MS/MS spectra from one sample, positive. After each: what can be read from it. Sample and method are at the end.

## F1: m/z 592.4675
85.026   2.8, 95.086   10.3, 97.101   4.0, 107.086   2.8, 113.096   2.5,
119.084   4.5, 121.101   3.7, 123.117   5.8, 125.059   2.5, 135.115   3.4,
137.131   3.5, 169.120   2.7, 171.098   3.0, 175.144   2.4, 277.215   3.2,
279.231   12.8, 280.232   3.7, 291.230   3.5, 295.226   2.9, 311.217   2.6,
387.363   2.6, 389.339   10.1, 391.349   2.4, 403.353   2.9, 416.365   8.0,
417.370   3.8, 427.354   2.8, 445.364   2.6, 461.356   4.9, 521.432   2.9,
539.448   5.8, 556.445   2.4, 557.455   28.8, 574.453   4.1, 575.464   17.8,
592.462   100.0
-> Best ion formula, uncertain: C34H62N3O5+. Another ion of the same compound would help confirm this.
Annotated peaks: m/z 95.086 C7H11+ | m/z 97.101 C7H13+ | m/z 107.086 C8H11+ | m/z 113.096 C7H13O+ | m/z 119.084 C9H11+ | m/z 121.101 C9H13+ | m/z 123.117 C9H15+ | m/z 125.059 C7H9O2+ | m/z 175.144 C8H19N2O2+ | m/z 277.215 C18H29O2+ | m/z 279.231 C18H31O2+ | m/z 291.230 C19H31O2+ | m/z 295.226 C18H31O3+ | m/z 387.363 C27H47O+ | m/z 416.365 C26H46N3O+ | m/z 521.432 C31H57N2O4+ (loss of C3H5NO) | m/z 556.445 C34H58N3O3+ (loss of 2 H2O) | m/z 574.453 C34H60N3O4+ (loss of H2O) | m/z 592.462 C34H62N3O5+ precursor

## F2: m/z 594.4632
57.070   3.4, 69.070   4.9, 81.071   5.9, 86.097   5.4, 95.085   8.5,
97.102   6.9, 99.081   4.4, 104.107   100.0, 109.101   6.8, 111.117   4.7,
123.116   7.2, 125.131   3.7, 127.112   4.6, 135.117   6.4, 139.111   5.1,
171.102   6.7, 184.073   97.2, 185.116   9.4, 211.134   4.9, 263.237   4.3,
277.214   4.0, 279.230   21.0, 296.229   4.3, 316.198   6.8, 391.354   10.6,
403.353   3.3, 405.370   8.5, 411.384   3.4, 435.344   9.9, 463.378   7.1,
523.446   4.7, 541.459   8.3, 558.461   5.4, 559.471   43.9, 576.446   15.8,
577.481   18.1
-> Small ions: 135.117 C10H15+, 109.101 C8H13+, 104.107 C5H14NO+, 97.102 C7H13+, 95.085 C7H11+, 86.097 C5H12N+, 81.071 C6H9+. No formula scored well. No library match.

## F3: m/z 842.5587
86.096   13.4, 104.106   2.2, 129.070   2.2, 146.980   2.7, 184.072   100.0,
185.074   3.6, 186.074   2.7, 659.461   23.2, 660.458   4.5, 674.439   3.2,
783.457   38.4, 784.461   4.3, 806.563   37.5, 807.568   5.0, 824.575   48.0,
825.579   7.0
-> Best ion formula, uncertain: C45H81NO11P+.
Annotated peaks: m/z 86.096 C5H12N+ | m/z 184.072 C5H15NO4P+

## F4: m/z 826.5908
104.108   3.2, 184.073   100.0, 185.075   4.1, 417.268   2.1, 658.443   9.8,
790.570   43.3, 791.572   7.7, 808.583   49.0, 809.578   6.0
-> Mass differences fit H2O to 808.583, 2 H2O to 790.570. No formula scored well. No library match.

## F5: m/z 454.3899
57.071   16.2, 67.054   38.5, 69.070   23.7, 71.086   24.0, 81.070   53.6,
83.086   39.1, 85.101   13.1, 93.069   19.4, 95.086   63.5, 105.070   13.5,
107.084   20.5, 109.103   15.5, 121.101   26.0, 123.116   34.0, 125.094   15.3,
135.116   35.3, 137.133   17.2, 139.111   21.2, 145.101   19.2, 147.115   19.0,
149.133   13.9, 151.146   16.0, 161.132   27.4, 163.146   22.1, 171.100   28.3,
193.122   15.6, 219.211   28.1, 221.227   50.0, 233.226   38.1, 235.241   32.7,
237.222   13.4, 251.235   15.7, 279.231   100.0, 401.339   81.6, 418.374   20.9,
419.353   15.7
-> Mass differences fit H2O + NH3 to 419.353. Candidate ion formulas, none certain: C27H52NO4+, score 0.59. If right, neutral C27H51NO4, [M+H]+. Under C27H52NO4+: assigned ions: 419.353 C27H47O3+, 401.339 C27H45O2+, 279.231 C18H31O2+, 251.235 C17H31O+, 237.222 C16H29O+, 235.241 C17H31+, 233.226 C17H29+, 221.227 C16H29+, 219.211 C16H27+, 193.122 C12H17O2+, 161.132 C12H17+, 149.133 C11H17+, 145.101 C11H13+, 139.111 C9H15O+, 137.133 C10H17+, 135.116 C10H15+, 123.116 C9H15+, 121.101 C9H13+, 107.084 C8H11+, 105.070 C8H9+, 95.086 C7H11+, 93.069 C7H9+, 85.101 C6H13+, 83.086 C6H11+, 81.070 C6H9+, 71.086 C5H11+, 69.070 C5H9+, 67.054 C5H7+. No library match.

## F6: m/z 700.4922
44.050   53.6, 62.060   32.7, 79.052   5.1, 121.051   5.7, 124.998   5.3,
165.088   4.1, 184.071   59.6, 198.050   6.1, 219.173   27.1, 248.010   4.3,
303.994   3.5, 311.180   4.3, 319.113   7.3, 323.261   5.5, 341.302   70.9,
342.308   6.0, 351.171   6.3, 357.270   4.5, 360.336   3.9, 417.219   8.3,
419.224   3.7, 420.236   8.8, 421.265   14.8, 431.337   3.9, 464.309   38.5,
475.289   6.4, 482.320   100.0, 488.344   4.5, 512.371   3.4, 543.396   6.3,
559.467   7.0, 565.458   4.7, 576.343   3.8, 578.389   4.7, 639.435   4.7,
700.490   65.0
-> Best ion formula, uncertain: C38H71NO8P+.
Annotated peaks: m/z 44.050 C2H6N+ | m/z 62.060 C2H8NO+ | m/z 219.173 C15H23O+ | m/z 248.010 C11H7NO4P+ | m/z 311.180 C24H23+ | m/z 341.302 C21H41O3+ | m/z 464.309 C23H47NO6P+ | m/z 482.320 C23H49NO7P+ | m/z 559.467 C36H63O4+ | m/z 565.458 C31H66O6P+ | m/z 639.435 C36H64O7P+ (loss of C2H7NO) | m/z 700.490 C38H71NO8P+ precursor

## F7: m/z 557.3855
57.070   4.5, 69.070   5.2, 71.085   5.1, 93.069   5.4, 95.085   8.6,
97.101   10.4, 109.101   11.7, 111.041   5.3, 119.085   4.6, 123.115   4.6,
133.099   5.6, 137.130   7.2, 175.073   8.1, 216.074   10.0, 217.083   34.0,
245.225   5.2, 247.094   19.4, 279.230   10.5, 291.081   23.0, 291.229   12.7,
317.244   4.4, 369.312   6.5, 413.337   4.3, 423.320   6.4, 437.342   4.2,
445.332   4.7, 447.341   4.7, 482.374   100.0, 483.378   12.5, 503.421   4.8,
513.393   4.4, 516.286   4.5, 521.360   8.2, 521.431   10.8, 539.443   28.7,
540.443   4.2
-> Small ions: 109.101 C8H13+, 97.101 C7H13+, 71.085 C5H11+, 69.070 C5H9+. No formula scored well. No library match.

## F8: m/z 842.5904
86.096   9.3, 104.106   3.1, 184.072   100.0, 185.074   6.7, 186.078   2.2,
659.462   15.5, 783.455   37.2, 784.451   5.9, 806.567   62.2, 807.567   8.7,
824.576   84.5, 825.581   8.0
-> Mass differences fit H2O to 824.576, 2 H2O to 806.567. Small ions: 86.096 C5H12N+. No formula scored well. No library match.

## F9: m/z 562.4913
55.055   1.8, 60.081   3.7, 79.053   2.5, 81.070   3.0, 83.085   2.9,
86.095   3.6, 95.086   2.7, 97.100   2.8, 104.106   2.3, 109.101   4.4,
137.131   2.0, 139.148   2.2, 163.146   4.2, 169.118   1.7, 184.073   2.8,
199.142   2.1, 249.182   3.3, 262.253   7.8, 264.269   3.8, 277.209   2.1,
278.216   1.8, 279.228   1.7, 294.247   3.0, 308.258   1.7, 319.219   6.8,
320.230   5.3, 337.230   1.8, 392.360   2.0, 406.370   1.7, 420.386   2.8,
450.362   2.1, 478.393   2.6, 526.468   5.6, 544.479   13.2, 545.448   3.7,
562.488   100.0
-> Mass differences fit H2O to 544.479, 2 H2O to 526.468. Small ions: 139.148 C10H19+, 104.106 C5H14NO+, 97.100 C7H13+, 95.086 C7H11+, 83.085 C6H11+, 81.070 C6H9+, 60.081 C3H10N+, 55.055 C4H7+. No formula scored well. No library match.

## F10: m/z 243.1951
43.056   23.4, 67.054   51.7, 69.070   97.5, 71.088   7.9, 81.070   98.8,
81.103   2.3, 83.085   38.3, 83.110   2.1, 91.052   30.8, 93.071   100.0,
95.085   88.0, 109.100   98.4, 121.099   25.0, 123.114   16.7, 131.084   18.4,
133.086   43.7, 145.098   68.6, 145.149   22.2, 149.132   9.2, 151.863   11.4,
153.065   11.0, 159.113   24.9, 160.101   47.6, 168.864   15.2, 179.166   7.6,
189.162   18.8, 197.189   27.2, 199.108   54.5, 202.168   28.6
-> Ion C14H27O3+, likely [M+H]+ of C14H26O3; structure open.
Annotated peaks: m/z 67.054 C5H7+ | m/z 69.070 C5H9+ | m/z 81.070 C6H9+ | m/z 83.085 C6H11+ | m/z 93.071 C7H9+ | m/z 95.085 C7H11+ | m/z 109.100 C8H13+ | m/z 149.132 C11H17+ (loss of C3H10O3) | m/z 189.162 C14H21+ (loss of 3 H2O) | m/z 197.189 C13H25O+ (loss of CH2O2)

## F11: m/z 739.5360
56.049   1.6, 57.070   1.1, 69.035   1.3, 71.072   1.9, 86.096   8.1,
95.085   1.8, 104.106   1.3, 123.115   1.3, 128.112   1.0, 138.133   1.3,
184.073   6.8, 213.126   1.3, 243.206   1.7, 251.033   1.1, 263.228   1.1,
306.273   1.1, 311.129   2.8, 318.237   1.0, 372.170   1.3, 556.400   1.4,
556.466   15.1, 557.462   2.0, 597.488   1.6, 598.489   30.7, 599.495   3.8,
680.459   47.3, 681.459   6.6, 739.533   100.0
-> Ion C39H77N2NaO7P+, likely [M+Na]+ of C39H77N2O7P; structure open. Likely class: Sphingolipids.
Annotated peaks: m/z 86.096 C5H12N+ | m/z 598.489 C33H70NNaO4P+ | m/z 680.459 C36H68NNaO7P+ (loss of C3H9N) | m/z 681.459 C35H67N2NaO7P+ (loss of C4H10) | m/z 739.533 C39H77N2NaO7P+ precursor

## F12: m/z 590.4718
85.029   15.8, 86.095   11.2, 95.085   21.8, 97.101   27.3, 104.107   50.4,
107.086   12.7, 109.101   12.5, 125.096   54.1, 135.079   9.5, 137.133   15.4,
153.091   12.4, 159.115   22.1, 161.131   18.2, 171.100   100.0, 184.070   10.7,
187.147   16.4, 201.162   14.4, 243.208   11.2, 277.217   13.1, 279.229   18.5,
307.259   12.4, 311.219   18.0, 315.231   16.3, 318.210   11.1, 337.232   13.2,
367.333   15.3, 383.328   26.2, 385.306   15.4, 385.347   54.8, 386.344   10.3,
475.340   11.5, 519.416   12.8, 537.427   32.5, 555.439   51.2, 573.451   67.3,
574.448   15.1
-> Small ions: 137.133 C10H17+, 109.101 C8H13+, 107.086 C8H11+, 104.107 C5H14NO+, 97.101 C7H13+, 95.085 C7H11+, 86.095 C5H12N+, 85.029 C4H5O2+. No formula scored well. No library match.

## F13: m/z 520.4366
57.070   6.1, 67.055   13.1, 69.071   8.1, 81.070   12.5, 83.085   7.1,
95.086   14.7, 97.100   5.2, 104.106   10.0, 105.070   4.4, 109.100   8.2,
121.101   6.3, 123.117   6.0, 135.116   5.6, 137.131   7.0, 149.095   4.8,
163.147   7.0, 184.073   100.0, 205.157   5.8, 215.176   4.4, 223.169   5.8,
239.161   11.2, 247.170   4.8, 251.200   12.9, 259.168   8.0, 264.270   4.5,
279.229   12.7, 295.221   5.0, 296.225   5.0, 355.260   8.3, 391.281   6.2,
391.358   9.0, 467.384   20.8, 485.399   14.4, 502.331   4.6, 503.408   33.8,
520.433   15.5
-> Mass differences fit NH3 to 503.408, H2O + NH3 to 485.399. Small ions: 123.117 C9H15+, 121.101 C9H13+, 104.106 C5H14NO+, 95.086 C7H11+, 83.085 C6H11+, 81.070 C6H9+, 69.071 C5H9+, 67.055 C5H7+, 57.070 C4H9+. Candidate ion formulas, none certain: C29H62NO4S+, score 0.12. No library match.

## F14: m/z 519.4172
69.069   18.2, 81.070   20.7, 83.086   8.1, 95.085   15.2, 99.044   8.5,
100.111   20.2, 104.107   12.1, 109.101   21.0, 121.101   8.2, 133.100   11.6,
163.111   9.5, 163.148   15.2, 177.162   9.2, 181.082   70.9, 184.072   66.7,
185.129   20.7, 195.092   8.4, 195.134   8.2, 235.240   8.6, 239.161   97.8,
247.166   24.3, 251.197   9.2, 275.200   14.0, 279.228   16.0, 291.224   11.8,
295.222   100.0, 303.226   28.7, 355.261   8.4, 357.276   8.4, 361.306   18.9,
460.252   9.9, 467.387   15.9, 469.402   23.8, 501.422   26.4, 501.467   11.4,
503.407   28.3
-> Small ions: 163.148 C12H19+, 121.101 C9H13+, 109.101 C8H13+, 104.107 C5H14NO+, 100.111 C6H14N+, 95.085 C7H11+, 83.086 C6H11+, 81.070 C6H9+, 69.069 C5H9+. No formula scored well. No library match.

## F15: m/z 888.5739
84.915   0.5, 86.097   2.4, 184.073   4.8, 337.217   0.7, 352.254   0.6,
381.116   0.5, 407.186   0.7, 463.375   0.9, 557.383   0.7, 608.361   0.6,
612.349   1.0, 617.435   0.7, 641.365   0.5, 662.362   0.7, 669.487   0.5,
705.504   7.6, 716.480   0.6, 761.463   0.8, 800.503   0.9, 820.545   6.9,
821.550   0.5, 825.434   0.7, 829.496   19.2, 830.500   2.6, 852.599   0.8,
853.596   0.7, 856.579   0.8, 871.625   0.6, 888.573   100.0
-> A weak lead: PC 40:6;O2, C48H84NO10P, [M+Na]+.
Annotated peaks: m/z 86.097 C5H12N+ | m/z 829.496 C45H75NaO10P+ (loss of C3H9N) | m/z 888.573 C48H84NNaO10P+ precursor

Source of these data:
Species: Homo sapiens
MS platform: 6545 Q-TOF LC/MS
Data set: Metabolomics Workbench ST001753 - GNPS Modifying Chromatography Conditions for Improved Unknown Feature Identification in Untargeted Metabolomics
